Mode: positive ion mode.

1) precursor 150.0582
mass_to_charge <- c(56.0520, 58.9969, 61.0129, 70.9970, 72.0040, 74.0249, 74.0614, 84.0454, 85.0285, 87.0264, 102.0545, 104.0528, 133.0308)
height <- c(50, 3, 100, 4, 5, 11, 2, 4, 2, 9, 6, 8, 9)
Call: Composition C5H12NO2S+; not identified further. A better scan would help confirm this. Much of the strong signal is not assigned to this ion. Retention time: 1.4 min.

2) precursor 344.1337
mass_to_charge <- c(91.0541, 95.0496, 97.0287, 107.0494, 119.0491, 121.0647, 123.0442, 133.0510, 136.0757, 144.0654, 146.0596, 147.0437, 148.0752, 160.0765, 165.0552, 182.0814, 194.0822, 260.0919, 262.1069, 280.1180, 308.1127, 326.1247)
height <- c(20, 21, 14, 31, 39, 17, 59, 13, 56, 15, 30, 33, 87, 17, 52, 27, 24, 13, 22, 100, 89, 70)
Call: [M+H]+ of C15H21NO8; probably N-Fructosyl tyrosine, O=C(O)C(Cc1ccc(O)cc1)NCC1(O)OC(CO)C(O)C1O or a near isomer. Confidence 0.82. Retention time: 1.4 min.
Structure candidates for C15H21NO8 [M+H]+, most likely first: 0.18 N-(1-deoxy-fructopyranos-1-yl)-tyrosine betaine, O=C(O)C(Cc1ccc(O)cc1)NCC1(O)OCC(O)C(O)C1O; 0.17 N-Fructosyl tyrosine, O=C(O)C(Cc1ccc(O)cc1)NCC1(O)OC(CO)C(O)C1O; 0.03 O=C(O)C(Cc1ccc(O)cc1)NCC(=O)C(O)C(O)C(O)CO; 0.62 other
Fragment ions: 91.0541 C7H7+; 95.0496 C6H7O+; 97.0287 C5H5O2+; 107.0494 C7H7O+; 119.0491 C8H7O+; 121.0647 C8H9O+; 123.0442 C7H7O2+; 136.0757 C8H10NO+; 144.0654 C6H10NO3+; 146.0596 C9H8NO+; 147.0437 C9H7O2+; 148.0752 C9H10NO+; 160.0765 C10H10NO+; 165.0552 C9H9O3+; 182.0814 C9H12NO3+; 194.0822 C10H12NO3+; 260.0919 C14H14NO4+ (loss of CH8O4); 262.1069 C14H16NO4+ (loss of CH6O4); 280.1180 C14H18NO5+ (loss of CH2O2 + H2O); 308.1127 C15H18NO6+ (loss of 2 H2O); 326.1247 C15H20NO7+ (loss of H2O)

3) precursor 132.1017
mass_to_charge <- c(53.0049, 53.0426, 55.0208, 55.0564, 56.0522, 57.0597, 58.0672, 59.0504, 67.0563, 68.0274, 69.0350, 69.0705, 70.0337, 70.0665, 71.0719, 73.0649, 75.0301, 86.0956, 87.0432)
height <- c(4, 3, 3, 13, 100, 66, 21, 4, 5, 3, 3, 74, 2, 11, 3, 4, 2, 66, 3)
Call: Tentative composition C6H14NO2+. May be an in-source fragment. Much of the strong signal is not assigned to this ion. Retention time: 1.5 min.

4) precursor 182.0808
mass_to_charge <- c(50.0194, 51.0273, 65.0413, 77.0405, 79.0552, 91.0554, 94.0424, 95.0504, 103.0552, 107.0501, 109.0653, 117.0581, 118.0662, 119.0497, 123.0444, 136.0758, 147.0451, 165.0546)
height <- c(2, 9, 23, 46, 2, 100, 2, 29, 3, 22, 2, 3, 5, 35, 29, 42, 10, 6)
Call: Composition C9H12NO3+; not identified further. Retention time: 1.5 min.

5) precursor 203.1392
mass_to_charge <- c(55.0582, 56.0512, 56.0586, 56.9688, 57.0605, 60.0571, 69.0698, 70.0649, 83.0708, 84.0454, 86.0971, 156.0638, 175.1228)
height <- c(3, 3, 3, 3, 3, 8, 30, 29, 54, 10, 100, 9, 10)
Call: C9H19N2O3+; most likely C9H18N2O3 as [M+H]+. No structure assigned. Confidence 0.89. Retention time: 1.5 min.
Structure candidates for C9H18N2O3 [M+H]+, most likely first: 0.12 Leu-ala, CC(C)CC(N)C(=O)NC(C)C(=O)O; 0.09 Ala-Ile, CCC(C)C(NC(=O)C(C)N)C(=O)O; 0.05 2-[[(2S)-2-amino-3,3-dimethylbutanoyl]amino]propanoic acid, CC(NC(=O)C(N)C(C)(C)C)C(=O)O; 0.04 H-ile-ala-oh, CCC(C)C(N)C(=O)NC(C)C(=O)O; 0.70 other
Fragment ions: 69.0698 C5H9+; 70.0649 C4H8N+; 84.0454 C4H6NO+; 86.0971 C5H12N+

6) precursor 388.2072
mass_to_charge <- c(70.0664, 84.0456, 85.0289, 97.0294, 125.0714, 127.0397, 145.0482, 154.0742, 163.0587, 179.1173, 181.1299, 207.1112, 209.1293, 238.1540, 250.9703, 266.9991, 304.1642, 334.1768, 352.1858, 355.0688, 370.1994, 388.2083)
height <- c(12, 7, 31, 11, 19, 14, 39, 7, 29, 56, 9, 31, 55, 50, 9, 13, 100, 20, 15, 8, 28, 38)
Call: Candidate ion formulas, none certain: C17H30N3O7+ (score 0.52, explains 81%). If right, neutral C17H29N3O7, [M+H]+. Assuming C17H30N3O7+: main product ions: 370.1994 C17H28N3O6+, 352.1858 C17H26N3O5+, 334.1768 C17H24N3O4+, 209.1293 C11H17N2O2+, 179.1173 C10H15N2O+, 127.0397 C6H7O3+, 125.0714 C6H9N2O+, 97.0294 C5H5O2+, 85.0289 C4H5O2+. Precursor loses 2 H2O to 352.1858, 3 H2O to 334.1768. Retention time: 1.6 min.

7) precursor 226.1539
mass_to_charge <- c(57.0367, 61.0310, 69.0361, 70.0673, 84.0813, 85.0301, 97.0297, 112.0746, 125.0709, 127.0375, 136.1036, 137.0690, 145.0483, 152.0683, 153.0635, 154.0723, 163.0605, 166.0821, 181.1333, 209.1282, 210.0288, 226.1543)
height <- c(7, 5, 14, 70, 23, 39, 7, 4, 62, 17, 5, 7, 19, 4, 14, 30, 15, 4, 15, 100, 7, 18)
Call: Precursor loses NH3 to 209.1282, CH3NO to 181.1333. Fragments with one fitting formula: 84.0813 C5H10N+. Retention time: 1.6 min.

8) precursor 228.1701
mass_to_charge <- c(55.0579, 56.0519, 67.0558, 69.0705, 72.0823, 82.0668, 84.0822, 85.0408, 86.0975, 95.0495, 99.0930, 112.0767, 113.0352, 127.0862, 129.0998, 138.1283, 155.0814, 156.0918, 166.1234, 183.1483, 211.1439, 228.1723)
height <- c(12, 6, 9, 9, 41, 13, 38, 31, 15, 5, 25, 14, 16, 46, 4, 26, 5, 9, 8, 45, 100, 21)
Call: C11H22N3O2+; most likely C11H21N3O2 as [M+H]+. No structure assigned. A better scan would help confirm this. Confidence 0.76. Retention time: 1.6 min.
Structure candidates for C11H21N3O2 [M+H]+, most likely first: 0.08 CC(C)CC1NC(=O)C(CCCN)NC1=O (in silico); 0.04 3-(4-aminobutyl)-6-propan-2-ylpiperazine-2,5-dione, CC(C)C1NC(=O)C(CCCCN)NC1=O (in silico); 0.88 other
Fragment ions: 69.0705 C5H9+; 86.0975 C5H12N+; 95.0495 C6H7O+; 112.0767 C6H10NO+; 113.0352 C4H5N2O2+; 127.0862 C6H11N2O+; 138.1283 C9H16N+ (loss of C2H6N2O2); 155.0814 C7H11N2O2+ (loss of C4H11N); 166.1234 C10H16NO+ (loss of CH6N2O); 211.1439 C11H19N2O2+ (loss of NH3); 228.1723 precursor

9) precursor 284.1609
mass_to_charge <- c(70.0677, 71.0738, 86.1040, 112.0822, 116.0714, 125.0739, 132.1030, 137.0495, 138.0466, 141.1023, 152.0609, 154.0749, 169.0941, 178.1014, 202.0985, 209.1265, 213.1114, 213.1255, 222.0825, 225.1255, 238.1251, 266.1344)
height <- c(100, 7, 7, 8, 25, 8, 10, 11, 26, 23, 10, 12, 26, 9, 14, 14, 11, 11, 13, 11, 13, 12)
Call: Tentative composition C13H22N3O4+. Retention time: 1.6 min.

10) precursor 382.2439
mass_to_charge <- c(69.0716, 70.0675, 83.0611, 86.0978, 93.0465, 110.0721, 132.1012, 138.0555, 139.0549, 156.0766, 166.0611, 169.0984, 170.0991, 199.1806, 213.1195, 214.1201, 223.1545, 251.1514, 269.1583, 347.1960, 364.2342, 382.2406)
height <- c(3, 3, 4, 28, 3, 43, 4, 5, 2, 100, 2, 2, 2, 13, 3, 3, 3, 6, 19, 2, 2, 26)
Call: Tentatively CCC(C)C(NC(=O)C(N)CC(C)C)C(=O)NC(Cc1cnc[nH]1)C(=O)O or a related isomer (C18H31N5O4, [M+H]+). Likely class: Polypeptides. Confidence 0.52. Retention time: 1.6 min.
Fragment ions: 110.0721 C5H8N3+; 138.0555 C7H8NO2+; 156.0766 C6H10N3O2+; 199.1806 C11H23N2O+; 251.1514 C12H19N4O2+

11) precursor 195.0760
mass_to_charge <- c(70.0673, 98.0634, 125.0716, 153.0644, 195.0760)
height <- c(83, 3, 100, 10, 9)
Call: Composition C9H11N2O3+; not identified further. A better scan would help confirm this. Confidence 0.98. Retention time: 1.6 min.
Fragment ions: 125.0716 C6H9N2O+ (loss of C3H2O2); 195.0760 precursor

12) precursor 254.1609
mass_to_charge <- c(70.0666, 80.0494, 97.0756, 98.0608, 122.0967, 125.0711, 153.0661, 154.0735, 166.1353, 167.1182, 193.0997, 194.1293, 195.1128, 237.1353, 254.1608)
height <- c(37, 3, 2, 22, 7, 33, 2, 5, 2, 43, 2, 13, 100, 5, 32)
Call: Tentatively Verpacamide A, NC(N)=NCCCC1NC(=O)C2CCCN2C1=O or a related isomer (C11H19N5O2, [M+H]+). Likely class: Carboxylic acids and derivatives. Confidence 0.66. Retention time: 1.6 min.
Structure candidates for C11H19N5O2 [M+H]+, most likely first: 0.66 Verpacamide A, NC(N)=NCCCC1NC(=O)C2CCCN2C1=O; 0.34 other
Fragment ions: 98.0608 C5H8NO+; 122.0967 C8H12N+; 125.0711 C6H9N2O+; 154.0735 C5H8N5O+; 167.1182 C9H15N2O+ (loss of C2H5N3O); 194.1293 C10H16N3O+ (loss of CH4N2O); 195.1128 C10H15N2O2+ (loss of CH5N3); 237.1353 C11H17N4O2+ (loss of NH3); 254.1608 precursor

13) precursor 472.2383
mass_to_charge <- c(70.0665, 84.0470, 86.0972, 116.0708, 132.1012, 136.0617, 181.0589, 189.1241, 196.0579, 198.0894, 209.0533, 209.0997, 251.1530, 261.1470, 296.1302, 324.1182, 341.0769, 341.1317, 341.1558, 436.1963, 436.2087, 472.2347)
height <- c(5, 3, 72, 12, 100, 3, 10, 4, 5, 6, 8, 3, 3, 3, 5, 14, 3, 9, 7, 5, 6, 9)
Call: C20H34N5O8+; most likely C20H33N5O8 as [M+H]+. No structure assigned. A better scan would help confirm this. Confidence 0.87. Retention time: 1.7 min.
Fragment ions: 86.0972 C5H12N+; 116.0708 C5H10NO2+; 296.1302 C18H18NO3+; 324.1182 C14H18N3O6+

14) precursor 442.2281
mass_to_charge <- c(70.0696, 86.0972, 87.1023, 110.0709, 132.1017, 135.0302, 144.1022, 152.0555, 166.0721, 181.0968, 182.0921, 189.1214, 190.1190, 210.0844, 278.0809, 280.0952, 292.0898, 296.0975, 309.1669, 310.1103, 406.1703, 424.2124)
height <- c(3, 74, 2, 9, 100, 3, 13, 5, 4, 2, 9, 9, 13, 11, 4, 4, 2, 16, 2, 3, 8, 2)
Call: Fragments with one fitting formula: 144.1022 C7H14NO2+, 110.0709 C5H8N3+, 86.0972 C5H12N+. Retention time: 1.7 min.

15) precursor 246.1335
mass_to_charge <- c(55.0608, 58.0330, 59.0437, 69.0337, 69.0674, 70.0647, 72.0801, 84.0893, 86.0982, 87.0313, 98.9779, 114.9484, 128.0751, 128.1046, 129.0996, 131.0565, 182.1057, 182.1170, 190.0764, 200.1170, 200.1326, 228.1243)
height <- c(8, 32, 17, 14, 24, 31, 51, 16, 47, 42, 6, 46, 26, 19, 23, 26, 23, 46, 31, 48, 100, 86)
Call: C11H20NO5+; most likely C11H19NO5 as [M+H]+. No structure assigned. Much of the strong signal is not assigned to this ion. Retention time: 1.7 min.

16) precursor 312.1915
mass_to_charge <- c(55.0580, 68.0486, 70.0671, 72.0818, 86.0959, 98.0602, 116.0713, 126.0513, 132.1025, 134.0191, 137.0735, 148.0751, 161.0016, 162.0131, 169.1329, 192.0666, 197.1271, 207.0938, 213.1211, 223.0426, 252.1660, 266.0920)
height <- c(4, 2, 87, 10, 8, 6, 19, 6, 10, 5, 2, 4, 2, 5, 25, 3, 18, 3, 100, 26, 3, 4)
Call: Composition C15H26N3O4+; not identified further. A better scan would help confirm this. Much of the strong signal is not assigned to this ion. Retention time: 1.7 min.

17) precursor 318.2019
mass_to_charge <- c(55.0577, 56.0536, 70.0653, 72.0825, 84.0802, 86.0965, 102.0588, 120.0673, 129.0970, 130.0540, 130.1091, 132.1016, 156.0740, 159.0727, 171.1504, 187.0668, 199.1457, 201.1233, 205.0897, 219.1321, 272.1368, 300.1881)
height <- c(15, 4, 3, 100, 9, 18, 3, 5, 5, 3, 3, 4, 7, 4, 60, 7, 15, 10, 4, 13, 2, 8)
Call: Composition C14H28N3O5+; not identified further. A better scan would help confirm this. Retention time: 1.7 min.

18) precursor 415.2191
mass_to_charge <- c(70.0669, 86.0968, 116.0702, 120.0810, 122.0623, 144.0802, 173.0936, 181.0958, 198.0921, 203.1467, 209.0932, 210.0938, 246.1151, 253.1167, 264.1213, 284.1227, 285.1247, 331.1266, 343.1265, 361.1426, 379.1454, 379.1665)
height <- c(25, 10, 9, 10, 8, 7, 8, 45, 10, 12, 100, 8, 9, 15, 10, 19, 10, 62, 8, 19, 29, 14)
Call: Fragments with one fitting formula: 144.0802 C10H10N+, 120.0810 C8H10N+, 116.0702 C5H10NO2+, 86.0968 C5H12N+. Retention time: 1.7 min.

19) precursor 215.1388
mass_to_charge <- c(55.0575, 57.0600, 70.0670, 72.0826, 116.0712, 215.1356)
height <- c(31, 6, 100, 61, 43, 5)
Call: Composition C10H19N2O3+; not identified further. A better scan would help confirm this. Much of the strong signal is not assigned to this ion. Retention time: 1.7 min.

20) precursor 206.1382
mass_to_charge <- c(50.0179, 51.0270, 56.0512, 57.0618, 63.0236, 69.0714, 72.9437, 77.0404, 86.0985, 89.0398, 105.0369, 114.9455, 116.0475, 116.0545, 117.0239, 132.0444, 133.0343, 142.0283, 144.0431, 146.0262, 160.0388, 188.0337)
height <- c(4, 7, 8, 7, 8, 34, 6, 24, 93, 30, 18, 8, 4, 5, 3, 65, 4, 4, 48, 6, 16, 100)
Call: Tentative composition C9H20NO4+. This ion alone may not settle the call. Much of the strong signal is not assigned to this ion. Retention time: 1.7 min.

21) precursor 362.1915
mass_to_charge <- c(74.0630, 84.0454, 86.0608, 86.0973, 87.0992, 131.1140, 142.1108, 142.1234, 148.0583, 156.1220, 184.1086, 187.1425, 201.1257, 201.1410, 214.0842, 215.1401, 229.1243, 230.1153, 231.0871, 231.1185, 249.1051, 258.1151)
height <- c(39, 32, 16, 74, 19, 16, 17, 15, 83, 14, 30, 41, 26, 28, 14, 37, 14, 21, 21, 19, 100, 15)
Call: Fragments with one fitting formula: 142.1234 C8H16NO+, 86.0973 C5H12N+, 86.0608 C4H8NO+. Retention time: 1.7 min.

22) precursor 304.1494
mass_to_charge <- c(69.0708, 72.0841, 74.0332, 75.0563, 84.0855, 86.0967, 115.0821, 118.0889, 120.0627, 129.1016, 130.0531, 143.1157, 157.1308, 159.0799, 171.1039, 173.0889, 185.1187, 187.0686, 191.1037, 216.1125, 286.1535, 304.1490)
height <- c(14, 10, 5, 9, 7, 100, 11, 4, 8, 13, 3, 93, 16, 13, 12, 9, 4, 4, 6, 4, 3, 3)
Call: Fragments with one fitting formula: 86.0967 C5H12N+, 75.0563 C2H7N2O+, 69.0708 C5H9+. Retention time: 1.7 min.

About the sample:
Source given for the study: vinegar
Mass spectrometer: Agilent 5977B,  TripleTOF5600
Material: commercial vinegar
Project: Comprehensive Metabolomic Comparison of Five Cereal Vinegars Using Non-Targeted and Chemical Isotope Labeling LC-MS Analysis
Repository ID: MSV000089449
